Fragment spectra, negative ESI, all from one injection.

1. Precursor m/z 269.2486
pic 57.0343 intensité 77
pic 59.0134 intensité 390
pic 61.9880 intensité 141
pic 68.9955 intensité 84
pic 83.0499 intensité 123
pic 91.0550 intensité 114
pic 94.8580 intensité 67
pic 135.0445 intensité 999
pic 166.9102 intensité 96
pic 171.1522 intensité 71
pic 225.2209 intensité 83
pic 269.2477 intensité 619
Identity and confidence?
Main product ions: 225.2209 C15H29O-, 91.0550 C7H7-, 83.0499 C5H7O-, 59.0134 C2H3O2-. Ion formula probably C17H33O2-. The spectrum may be mixed. It comes off at 8 s. Energy setting: 35.

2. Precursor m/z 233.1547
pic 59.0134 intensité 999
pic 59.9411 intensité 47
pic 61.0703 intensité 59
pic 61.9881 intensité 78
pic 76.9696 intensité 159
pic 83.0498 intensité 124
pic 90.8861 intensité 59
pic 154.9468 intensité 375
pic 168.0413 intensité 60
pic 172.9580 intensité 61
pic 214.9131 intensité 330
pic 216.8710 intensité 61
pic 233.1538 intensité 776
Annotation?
Ion formula probably C15H21O2-. Another ion of the same compound would help confirm this. The spectrum may be mixed. It comes off at 40 s. Energy setting: 35.

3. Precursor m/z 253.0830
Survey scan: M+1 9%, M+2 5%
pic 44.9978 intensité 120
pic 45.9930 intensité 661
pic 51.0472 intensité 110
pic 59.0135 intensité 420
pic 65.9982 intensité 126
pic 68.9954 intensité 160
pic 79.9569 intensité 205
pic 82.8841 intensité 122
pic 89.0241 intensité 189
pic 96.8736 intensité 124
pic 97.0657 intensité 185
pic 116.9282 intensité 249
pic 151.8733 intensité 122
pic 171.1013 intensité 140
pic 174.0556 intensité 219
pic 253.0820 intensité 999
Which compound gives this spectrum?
Ion C11H13N2O5-, likely [M-H]- of C11H14N2O5; structure open. A better scan would help confirm this. It comes off at 45 s. Energy setting: 35.

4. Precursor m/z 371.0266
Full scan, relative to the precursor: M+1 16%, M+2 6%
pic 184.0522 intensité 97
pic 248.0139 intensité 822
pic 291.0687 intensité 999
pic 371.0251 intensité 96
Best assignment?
Tentative formulas, best first: C15H15O7S2- 0.30. Precursor loses SO3 to 291.0687. It comes off at 46 s. Energy setting: 35.

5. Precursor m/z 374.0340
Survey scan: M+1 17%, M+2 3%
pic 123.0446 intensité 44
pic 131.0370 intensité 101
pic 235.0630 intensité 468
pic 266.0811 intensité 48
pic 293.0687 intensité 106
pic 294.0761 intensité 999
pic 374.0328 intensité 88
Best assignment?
Assigned ions: 294.0761 C17H12NO4-, 266.0811 C16H12NO3-, 123.0446 C7H7O2-. Ion formula probably C17H12NO7S-. It comes off at 48 s. Energy setting: 35.

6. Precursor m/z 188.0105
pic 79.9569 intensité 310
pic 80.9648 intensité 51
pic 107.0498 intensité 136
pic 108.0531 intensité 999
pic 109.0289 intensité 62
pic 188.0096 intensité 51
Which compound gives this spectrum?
Composition C7H7O4S-; not identified further. What was isolated is the M+1 isotope of that ion. It comes off at 51 s. Energy setting: 35.

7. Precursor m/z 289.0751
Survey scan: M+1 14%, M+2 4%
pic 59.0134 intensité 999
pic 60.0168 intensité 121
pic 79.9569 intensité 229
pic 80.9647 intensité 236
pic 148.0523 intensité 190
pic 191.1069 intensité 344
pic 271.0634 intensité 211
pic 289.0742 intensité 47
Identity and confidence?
Ion formula probably C12H17O6S-. It comes off at 52 s. Energy setting: 35.

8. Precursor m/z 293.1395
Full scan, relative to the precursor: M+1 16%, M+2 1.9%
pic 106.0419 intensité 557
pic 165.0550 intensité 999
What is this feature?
Ion C16H21O5-, likely [M-H]- of C16H22O5; structure open. Likely class: Benzene and substituted derivatives. It comes off at 61 s. Energy setting: 35.

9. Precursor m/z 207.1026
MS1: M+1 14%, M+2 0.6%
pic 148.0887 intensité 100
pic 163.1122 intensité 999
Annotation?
Ion C12H15O3-, likely [M-H]- of C12H16O3; structure open. It comes off at 62 s. Energy setting: 35.

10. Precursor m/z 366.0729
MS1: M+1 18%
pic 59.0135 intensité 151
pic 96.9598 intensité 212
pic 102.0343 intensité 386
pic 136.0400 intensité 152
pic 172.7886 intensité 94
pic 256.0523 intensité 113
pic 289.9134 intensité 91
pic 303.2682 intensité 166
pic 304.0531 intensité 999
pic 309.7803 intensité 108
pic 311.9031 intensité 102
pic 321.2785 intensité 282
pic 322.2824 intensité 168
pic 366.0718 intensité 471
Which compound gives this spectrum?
Tentative formulas, best first: C16H14F2N3O3S- 0.94. If right, neutral C16H15F2N3O3S, [M-H]-. Under C16H14F2N3O3S-: fragment formulas: 304.0531 C14H8F2N3O3-, 102.0343 C7H4N-. It comes off at 65 s. Energy setting: 35.

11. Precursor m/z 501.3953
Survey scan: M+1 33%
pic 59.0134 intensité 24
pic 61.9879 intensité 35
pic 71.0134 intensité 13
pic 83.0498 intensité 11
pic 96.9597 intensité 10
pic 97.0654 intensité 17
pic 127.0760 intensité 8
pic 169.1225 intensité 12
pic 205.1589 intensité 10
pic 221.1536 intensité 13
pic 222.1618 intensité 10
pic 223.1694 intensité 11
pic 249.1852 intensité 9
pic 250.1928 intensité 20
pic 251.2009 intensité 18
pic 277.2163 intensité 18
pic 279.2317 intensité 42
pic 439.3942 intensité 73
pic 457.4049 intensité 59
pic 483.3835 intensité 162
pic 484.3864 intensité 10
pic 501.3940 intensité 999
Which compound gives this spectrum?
Assigned ions: 279.2317 C18H31O2-, 277.2163 C18H29O2-, 59.0134 C2H3O2-. Composition C32H53O4-; not identified further. It comes off at 77 s. Energy setting: 35.

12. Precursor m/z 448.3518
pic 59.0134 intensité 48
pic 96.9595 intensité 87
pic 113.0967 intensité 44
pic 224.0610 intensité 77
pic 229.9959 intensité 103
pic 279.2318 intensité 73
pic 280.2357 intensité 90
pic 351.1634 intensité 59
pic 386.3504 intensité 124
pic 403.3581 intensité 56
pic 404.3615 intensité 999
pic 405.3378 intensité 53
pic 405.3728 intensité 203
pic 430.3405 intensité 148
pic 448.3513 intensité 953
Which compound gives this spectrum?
Composition C28H47O4-; not identified further. What was isolated is the M+1 isotope of that ion. It comes off at 81 s. Energy setting: 35.

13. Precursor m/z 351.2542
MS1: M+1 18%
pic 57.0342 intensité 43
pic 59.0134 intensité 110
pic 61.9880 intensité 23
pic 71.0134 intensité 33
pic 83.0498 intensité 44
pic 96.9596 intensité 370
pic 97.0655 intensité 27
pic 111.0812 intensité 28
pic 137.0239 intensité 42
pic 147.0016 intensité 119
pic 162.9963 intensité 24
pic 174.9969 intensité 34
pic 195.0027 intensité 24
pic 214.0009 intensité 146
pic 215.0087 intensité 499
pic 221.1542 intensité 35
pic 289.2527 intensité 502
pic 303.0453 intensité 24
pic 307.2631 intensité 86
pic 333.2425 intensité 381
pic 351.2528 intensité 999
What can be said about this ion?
Main product ions: 333.2425 C21H33O3-, 289.2527 C20H33O-. Ion C21H35O4-, likely [M-H]- of C21H36O4; structure open. It comes off at 85 s. Energy setting: 35.

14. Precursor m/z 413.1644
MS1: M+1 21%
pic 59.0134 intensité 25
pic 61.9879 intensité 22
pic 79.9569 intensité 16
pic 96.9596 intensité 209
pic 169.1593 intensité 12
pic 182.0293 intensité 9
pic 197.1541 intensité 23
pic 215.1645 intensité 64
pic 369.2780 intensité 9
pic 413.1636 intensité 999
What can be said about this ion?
Ion formula probably C20H29O7S-. Likely class: Steroids and steroid derivatives. Another ion of the same compound would help confirm this. It comes off at 85 s. Energy setting: 35.

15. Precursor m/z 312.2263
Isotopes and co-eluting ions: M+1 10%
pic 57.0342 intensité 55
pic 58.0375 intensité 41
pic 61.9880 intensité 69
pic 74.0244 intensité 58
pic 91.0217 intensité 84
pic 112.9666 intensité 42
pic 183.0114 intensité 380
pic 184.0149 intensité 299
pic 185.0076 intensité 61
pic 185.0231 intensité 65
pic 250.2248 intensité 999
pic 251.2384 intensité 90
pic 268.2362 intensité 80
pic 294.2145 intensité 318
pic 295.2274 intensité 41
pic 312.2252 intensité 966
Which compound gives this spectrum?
Composition C18H31O4-; not identified further. What was isolated is the M+1 isotope of that ion. It comes off at 87 s. Energy setting: 35.

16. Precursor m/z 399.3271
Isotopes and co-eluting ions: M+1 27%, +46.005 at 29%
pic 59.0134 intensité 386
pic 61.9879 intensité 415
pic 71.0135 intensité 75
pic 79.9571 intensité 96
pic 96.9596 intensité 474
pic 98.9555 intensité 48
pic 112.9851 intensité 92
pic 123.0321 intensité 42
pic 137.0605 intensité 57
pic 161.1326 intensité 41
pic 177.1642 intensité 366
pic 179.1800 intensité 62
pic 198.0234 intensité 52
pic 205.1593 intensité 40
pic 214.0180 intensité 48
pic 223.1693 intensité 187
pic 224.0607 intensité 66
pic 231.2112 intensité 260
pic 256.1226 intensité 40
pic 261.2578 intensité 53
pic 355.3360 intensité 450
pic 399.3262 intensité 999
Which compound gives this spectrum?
Fragments: 355.3360 C26H43-, 59.0134 C2H3O2-. Ion formula probably C27H43O2-. It comes off at 91 s. Energy setting: 35.

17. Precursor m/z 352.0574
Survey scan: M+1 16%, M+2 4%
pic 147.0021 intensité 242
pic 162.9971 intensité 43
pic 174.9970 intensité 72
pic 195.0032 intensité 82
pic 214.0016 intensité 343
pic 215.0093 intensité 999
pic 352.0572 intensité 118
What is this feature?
[M-H]- of C15H13F2N3O3S; probably 4'-O-Demethyl pantoprazole sulfide, COc1c(CSc2nc3ccc(OC(F)F)cc3[nH]2)[nH]ccc1=O or a near isomer. Likely class: Benzimidazoles. It comes off at 95 s. Energy setting: 35.
Chance of each structure for C15H13F2N3O3S [M-H]-: 4'-O-Demethyl pantoprazole sulfide, COc1c(CSc2nc3ccc(OC(F)F)cc3[nH]2)[nH]ccc1=O, p=0.28; COc1c[nH]c(CSc2nc3ccc(OC(F)F)cc3[nH]2)cc1=O (in silico), p=0.06; COc1ccnc(CSc2nc3ccc(OC(F)F)cc3[nH]2)c1O (in silico), p=0.03; something else, p=0.63

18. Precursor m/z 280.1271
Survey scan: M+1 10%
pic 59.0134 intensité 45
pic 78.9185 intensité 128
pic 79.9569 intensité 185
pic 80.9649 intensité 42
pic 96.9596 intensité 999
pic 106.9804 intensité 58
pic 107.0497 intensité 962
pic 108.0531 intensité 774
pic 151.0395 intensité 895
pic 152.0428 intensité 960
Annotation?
Composition C15H19O5-; not identified further. What was isolated is the M+1 isotope of that ion. It comes off at 133 s. Energy setting: 35.

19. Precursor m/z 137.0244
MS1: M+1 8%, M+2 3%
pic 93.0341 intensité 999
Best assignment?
Ion C7H5O3-, likely [M-H]- of C7H6O3; structure open. It comes off at 146 s. Energy setting: 35.
Chance of each structure for C7H6O3 [M-H]-: Salicylic acid, O=C(O)c1ccccc1O, p=0.30; 4-Hydroxybenzoic acid, O=C(O)c1ccc(O)cc1, p=0.07; 3,4-Dihydroxybenzaldehyde, O=Cc1ccc(O)c(O)c1, p=0.04; something else, p=0.59

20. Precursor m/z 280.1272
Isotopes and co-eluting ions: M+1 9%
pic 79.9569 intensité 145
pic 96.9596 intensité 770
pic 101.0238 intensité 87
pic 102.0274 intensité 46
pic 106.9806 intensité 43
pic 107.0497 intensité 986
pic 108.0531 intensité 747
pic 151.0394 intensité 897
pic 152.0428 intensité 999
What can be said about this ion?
Composition C15H19O5-; not identified further. What was isolated is the M+1 isotope of that ion. It comes off at 191 s. Energy setting: 35.

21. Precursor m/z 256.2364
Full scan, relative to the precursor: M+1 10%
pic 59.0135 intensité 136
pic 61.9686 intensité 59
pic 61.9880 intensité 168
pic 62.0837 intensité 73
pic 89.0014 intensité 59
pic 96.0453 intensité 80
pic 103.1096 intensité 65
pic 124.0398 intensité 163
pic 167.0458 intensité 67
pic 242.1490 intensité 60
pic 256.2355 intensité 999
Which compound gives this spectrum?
Ion formula probably C16H31O2-. What was isolated is the M+1 isotope of that ion. It comes off at 198 s. Energy setting: 35.

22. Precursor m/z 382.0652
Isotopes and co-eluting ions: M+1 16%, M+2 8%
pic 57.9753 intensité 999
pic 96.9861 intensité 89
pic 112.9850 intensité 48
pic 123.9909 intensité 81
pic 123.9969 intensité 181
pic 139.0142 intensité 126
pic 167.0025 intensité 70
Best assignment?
Fragment formulas: 167.0025 C5H3N4OS-, 139.0142 C5H3N2O3-, 123.9969 C4H2N3S-, 96.9861 C3HN2S-, 57.9753 CNS-. Ion C14H16N5O4S2-, likely [M-H]- of C14H17N5O4S2; structure open. It comes off at 301 s. Energy setting: 35.

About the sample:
Sample origin: Homo sapiens
Acquired on: Thermo Orbitrap Fusion Lumos Tribrid
Preparation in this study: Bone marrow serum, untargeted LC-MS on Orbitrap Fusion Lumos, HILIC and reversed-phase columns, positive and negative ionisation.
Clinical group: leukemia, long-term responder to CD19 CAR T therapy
Time: day 28 after CAR T infusion
Material: bone marrow serum
Treatment: CD19 CAR T cell therapy
Method: HILIC negative
Title: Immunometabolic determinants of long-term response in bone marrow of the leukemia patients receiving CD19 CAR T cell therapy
